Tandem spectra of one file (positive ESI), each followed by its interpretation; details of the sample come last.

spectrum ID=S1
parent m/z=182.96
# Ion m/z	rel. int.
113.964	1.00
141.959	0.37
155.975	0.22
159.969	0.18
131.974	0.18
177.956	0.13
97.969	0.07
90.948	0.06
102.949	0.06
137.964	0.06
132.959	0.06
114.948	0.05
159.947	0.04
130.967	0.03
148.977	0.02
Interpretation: Reads as inorganic or metal-containing ion. It comes off at 6 s.

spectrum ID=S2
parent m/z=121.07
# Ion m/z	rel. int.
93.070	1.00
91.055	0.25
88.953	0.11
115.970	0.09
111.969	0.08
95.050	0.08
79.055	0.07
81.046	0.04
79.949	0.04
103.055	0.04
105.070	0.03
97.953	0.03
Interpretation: No formula scored well. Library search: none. It comes off at 6 s.

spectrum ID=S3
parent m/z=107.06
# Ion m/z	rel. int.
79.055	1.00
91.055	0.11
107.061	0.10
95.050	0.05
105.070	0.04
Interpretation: By mass alone: 79.055 C6H7+. No formula scored well. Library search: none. It comes off at 8 s.

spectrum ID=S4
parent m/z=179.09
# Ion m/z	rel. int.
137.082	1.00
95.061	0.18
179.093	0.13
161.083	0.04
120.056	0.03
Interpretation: By mass alone: 95.061 C5H7N2+. No formula scored well. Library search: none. It comes off at 8 s.

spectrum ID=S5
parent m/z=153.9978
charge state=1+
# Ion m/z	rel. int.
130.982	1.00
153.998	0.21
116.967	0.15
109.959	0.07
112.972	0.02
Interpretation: Reads as inorganic or metal-containing ion. It comes off at 15 s.

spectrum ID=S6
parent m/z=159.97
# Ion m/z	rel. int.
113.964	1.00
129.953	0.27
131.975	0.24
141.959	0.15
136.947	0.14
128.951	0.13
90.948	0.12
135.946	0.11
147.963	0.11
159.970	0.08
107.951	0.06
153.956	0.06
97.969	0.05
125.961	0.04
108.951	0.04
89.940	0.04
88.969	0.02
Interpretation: Reads as inorganic or metal-containing ion. It comes off at 15 s.

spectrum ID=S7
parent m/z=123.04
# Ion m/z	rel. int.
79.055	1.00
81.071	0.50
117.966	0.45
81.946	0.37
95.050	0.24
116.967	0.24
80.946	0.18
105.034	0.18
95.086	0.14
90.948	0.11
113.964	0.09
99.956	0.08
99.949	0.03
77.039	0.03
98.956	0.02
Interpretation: No formula scored well. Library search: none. It comes off at 18 s.

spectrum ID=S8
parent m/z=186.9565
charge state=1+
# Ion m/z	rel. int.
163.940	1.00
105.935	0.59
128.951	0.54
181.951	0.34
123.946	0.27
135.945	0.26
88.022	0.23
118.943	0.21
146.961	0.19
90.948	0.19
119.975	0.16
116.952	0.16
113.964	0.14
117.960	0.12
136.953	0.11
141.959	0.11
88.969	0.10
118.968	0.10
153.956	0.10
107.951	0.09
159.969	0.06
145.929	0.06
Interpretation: Reads as inorganic or metal-containing ion. It comes off at 23 s.

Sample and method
MS platform: Q Exactive
Method: Q Exactive
Material: mixture of 137 standard compounds
Run type: standard
Dose: 10 nM
Dataset: 137 Standarts QE No Background
Keywords: Calibration Curve, 137 Standards
MassIVE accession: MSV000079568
